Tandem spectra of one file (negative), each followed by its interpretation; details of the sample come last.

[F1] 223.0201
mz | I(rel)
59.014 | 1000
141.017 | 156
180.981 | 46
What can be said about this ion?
Likely salt cluster ion: C6H9O6Na2-. It comes off at 9.3 min. Energy setting: 77.

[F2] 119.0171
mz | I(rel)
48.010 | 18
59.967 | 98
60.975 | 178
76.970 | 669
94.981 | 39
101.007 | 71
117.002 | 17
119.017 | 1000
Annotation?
Best ion formula, uncertain: C4H7O2S-. Likely class: Sulfonyls. It comes off at 9.2 min. Energy setting: 77.
Peaks: m/z 60.975 CHOS- loss of C3H6O; m/z 76.970 CHO2S- loss of C3H6; m/z 101.007 C4H5OS- loss of H2O; m/z 119.017 C4H7O2S- precursor

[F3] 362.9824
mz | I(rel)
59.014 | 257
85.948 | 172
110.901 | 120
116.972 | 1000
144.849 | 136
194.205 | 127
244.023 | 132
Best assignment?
Reads as inorganic or metal-containing ion. It comes off at 9.2 min. Energy setting: 77.

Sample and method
Mass spectrometer: Thermo Orbitrap Exploris 240
Run type: pooled QC
This injection: material: Bacterial cells
Title: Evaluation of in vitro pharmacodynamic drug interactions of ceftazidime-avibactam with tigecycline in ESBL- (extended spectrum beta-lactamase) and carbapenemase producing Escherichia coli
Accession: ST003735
